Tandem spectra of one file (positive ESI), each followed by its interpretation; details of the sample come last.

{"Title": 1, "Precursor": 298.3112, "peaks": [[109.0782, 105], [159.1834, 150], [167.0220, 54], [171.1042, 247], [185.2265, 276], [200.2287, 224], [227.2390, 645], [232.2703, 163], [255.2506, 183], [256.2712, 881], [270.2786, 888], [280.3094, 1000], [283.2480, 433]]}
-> Ion formula C19H40NO+; adduct and structure open. Some main peaks are unassigned, so the spectrum may be mixed. Retention 11.9 min.

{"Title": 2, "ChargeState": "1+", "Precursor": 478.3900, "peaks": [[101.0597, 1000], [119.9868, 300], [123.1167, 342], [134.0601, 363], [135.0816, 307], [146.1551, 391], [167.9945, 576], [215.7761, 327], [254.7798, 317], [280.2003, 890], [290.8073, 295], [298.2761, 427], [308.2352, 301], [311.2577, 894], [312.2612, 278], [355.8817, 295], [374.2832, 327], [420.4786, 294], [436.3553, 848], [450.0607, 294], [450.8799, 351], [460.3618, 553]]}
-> Ion formula C29H52NO4+; adduct and structure open. Retention 11.9 min.

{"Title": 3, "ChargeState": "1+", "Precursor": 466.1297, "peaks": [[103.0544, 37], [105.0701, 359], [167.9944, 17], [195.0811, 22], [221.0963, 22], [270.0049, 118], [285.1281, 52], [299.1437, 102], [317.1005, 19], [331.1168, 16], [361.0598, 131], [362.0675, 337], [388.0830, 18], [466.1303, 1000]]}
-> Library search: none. Candidate ion formulas, none certain: C23H25NNaO6S+ (score 0.14, explains 95%). Fragments with one fitting formula: 105.0701 C8H9+, 103.0544 C8H7+. Retention 11.9 min.

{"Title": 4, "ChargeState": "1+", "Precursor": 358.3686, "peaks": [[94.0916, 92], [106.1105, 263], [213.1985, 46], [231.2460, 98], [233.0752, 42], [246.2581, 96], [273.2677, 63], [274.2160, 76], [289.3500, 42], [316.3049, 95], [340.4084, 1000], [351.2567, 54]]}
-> Tentative composition C22H48NO2+. Some main peaks are unassigned, so the spectrum may be mixed. Retention 12.1 min.

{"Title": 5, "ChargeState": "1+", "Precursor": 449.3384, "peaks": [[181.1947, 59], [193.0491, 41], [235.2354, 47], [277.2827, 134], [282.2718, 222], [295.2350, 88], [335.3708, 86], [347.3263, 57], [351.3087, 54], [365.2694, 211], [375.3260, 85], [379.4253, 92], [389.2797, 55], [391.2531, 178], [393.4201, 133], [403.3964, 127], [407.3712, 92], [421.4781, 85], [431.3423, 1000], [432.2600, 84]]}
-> Tentative composition C26H45N2O4+. A better scan would help confirm this. Some main peaks are unassigned, so the spectrum may be mixed. Retention 11.9 min.

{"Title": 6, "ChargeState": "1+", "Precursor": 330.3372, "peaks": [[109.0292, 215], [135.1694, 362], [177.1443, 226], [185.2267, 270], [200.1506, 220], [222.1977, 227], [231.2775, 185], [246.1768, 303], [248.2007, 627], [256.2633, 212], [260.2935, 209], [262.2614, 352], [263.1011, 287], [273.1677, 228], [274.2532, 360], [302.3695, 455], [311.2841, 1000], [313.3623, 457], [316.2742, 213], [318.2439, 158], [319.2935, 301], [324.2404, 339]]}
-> Tentative composition C20H44NO2+. Some main peaks are unassigned, so the spectrum may be mixed. Retention 12.2 min.

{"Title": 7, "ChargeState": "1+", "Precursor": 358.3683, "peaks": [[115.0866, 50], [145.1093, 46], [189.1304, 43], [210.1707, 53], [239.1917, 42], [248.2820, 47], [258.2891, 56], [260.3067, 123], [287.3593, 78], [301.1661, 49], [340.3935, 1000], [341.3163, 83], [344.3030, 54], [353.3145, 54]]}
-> Tentative composition C22H48NO2+. Some main peaks are unassigned, so the spectrum may be mixed. Retention 11.9 min.

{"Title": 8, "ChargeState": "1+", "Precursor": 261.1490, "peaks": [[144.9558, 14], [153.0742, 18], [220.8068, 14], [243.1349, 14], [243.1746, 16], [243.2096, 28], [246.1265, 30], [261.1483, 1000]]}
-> Tentative composition C16H21O3+. Retention 11.9 min.

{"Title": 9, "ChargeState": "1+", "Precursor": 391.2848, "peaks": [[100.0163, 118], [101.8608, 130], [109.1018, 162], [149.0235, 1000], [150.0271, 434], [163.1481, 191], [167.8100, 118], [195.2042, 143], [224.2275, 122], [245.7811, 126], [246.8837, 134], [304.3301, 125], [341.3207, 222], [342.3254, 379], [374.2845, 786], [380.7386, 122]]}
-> C24H39O4+; most likely C24H38O4 as [M+H]+. No structure assigned. Retention 12.0 min.

{"Title": 10, "ChargeState": "1+", "Precursor": 728.5889, "peaks": [[97.1013, 98, "C7H13+"], [111.1170, 63, "C8H15+"], [117.0912, 101, "C6H13O2+"], [131.0705, 43, "C6H11O3+"], [133.0862, 1000], [177.1124, 278]]}
-> [M+NH4]+ of C38H78O11; a weak lead is CCCCCCCCCCCCCCCCCCOCCOCCOCCOCCOCCOCCOCCOCCOCCOCCO or something close to it. Class: Organooxygen compounds. Confidence 0.63. Retention 12.2 min.
Chance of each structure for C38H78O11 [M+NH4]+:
CCCCCCCCCCCCCCCCCCOCCOCCOCCOCCOCCOCCOCCOCCOCCOCCO (0.63)
not listed (0.37)

{"Title": 11, "ChargeState": "1+", "Precursor": 371.3161, "peaks": [[101.0599, 335, "C5H9O2+"], [111.0443, 705, "C6H7O2+"], [129.0549, 1000, "C6H9O3+"], [147.0656, 278, "C6H11O4+"]]}
-> [M+H]+ of C22H42O4, probably Di(2-ethylhexyl) adipate, CCCCC(CC)COC(=O)CCCCC(=O)OCC(CC)CCCC. Class: Fatty Acyls. Confidence 0.76. Retention 12.1 min.
Chance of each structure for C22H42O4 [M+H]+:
Di(2-ethylhexyl) adipate, CCCCC(CC)COC(=O)CCCCC(=O)OCC(CC)CCCC (0.76)
Dioctyl adipate, CCCCCCCCOC(=O)CCCCC(=O)OCCCCCCCC (0.07)
not listed (0.17)

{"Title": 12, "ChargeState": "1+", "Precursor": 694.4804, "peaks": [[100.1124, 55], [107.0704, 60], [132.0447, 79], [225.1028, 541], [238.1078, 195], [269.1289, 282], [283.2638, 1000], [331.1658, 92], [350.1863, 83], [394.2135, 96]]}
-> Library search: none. Formula: undetermined. Fragments with one fitting formula: 107.0704 C4H11O3+, 100.1124 C6H14N+. Retention 12.2 min.

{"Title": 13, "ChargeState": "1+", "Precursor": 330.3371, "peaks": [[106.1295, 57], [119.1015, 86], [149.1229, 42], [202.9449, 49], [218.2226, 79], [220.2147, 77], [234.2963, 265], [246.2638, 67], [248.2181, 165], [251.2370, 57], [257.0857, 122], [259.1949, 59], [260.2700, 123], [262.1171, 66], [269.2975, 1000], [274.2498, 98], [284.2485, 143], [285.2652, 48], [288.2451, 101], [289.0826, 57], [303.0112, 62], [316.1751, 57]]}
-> Tentative composition C20H44NO2+. Some main peaks are unassigned, so the spectrum may be mixed. Retention 11.9 min.

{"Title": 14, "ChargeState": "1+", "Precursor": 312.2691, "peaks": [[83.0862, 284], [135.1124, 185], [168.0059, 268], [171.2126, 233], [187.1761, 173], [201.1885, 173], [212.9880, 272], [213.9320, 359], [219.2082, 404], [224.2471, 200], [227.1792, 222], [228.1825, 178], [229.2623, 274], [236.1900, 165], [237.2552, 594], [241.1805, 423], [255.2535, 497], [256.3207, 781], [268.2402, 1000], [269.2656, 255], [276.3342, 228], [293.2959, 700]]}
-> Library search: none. Formula: undetermined. Fragments with one fitting formula: 83.0862 C6H11+. Retention 12.1 min.

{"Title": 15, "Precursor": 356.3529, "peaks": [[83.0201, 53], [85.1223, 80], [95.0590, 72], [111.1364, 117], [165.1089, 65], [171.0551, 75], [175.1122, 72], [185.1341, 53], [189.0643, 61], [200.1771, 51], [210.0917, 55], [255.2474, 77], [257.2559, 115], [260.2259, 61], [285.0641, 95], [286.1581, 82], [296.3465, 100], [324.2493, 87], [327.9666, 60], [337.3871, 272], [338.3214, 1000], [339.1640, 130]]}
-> Tentative composition C22H46NO2+. Some main peaks are unassigned, so the spectrum may be mixed. Retention 12.1 min.

{"Title": 16, "ChargeState": "1+", "Precursor": 449.3384, "peaks": [[95.0864, 112, "C7H11+"], [97.1012, 320, "C7H13+"], [106.0653, 1000, "C7H8N+"], [109.1020, 143, "C8H13+"], [111.1179, 122, "C8H15+"], [119.0865, 95, "C9H11+"], [121.1019, 141, "C9H13+"], [123.1177, 198, "C9H15+"], [132.0455, 273, "C8H6NO+"], [137.1337, 96], [149.1341, 150], [165.1655, 89], [221.1920, 147], [225.1049, 137], [235.2445, 140], [277.2531, 164, "C19H33O+"], [281.2138, 143], [282.2217, 385], [282.2805, 194, "C18H36NO+"], [283.2323, 197], [431.3370, 143], [433.9495, 138]]}
-> Tentative composition C26H45N2O4+. A better scan would help confirm this. Confidence 0.78. Retention 11.9 min.

{"Title": 17, "ChargeState": "1+", "Precursor": 449.3382, "peaks": [[95.0852, 100, "C7H11+"], [97.1012, 109, "C7H13+"], [103.9753, 48], [106.0651, 1000, "C7H8N+"], [109.1015, 95, "C8H13+"], [110.0188, 53], [121.1009, 52, "C9H13+"], [123.1169, 105, "C9H15+"], [132.0447, 198, "C8H6NO+"], [137.1324, 53, "C10H17+"], [163.1496, 53], [163.1875, 56], [225.1037, 110], [253.1944, 102], [277.2523, 65, "C19H33O+"], [282.2209, 373], [283.2310, 149, "C20H29N+•"], [391.3005, 87], [407.3354, 59], [416.7786, 62], [431.3332, 168]]}
-> Tentative composition C26H45N2O4+. Confidence 0.79. Retention 12.0 min.

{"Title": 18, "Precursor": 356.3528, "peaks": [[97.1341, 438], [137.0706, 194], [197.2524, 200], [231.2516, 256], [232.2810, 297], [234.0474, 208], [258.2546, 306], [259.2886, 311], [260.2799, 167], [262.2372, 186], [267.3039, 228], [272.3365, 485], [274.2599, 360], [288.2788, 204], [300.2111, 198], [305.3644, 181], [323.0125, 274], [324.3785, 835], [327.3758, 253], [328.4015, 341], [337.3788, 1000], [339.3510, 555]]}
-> Tentative composition C22H46NO2+. Some main peaks are unassigned, so the spectrum may be mixed. Retention 12.2 min.

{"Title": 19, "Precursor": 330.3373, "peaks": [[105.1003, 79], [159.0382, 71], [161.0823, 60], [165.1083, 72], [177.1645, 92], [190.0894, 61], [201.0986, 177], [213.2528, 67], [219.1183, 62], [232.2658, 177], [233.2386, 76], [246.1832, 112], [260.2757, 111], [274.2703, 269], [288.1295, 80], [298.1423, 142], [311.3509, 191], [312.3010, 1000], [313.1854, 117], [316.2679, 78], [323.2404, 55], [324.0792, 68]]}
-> Tentative composition C20H44NO2+. Some main peaks are unassigned, so the spectrum may be mixed. Retention 12.1 min.

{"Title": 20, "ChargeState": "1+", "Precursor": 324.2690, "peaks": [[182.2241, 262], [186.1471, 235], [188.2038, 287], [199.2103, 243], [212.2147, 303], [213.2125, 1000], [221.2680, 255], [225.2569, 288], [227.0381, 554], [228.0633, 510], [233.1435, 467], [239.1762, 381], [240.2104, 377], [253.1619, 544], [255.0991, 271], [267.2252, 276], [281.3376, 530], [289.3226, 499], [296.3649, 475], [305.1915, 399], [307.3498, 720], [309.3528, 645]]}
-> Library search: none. Formula: undetermined. Retention 12.0 min.

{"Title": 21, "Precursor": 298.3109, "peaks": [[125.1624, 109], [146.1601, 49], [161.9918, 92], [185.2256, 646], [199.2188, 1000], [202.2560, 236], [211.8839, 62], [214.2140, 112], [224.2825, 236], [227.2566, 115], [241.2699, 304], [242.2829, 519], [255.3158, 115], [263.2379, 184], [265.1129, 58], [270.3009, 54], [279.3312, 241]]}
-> Tentative composition C19H40NO+. Some main peaks are unassigned, so the spectrum may be mixed. Retention 12.3 min.

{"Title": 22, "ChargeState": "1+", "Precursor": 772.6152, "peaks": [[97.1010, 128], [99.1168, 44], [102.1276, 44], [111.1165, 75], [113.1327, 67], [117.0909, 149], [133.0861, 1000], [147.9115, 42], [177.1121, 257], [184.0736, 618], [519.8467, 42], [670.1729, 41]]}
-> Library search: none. Formula: undetermined. Fragments with one fitting formula: 133.0861 C6H13O3+, 113.1327 C8H17+, 111.1165 C8H15+, 97.1010 C7H13+. Retention 12.1 min.

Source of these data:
Organism or sample type: Homo sapiens
Instrument: LTQ Orbitrap Velos
Sample: treatment: viral protein NSP5 C145A mutant plasmid; strain: HEK293T; time: 48 h; material: cells
Dataset: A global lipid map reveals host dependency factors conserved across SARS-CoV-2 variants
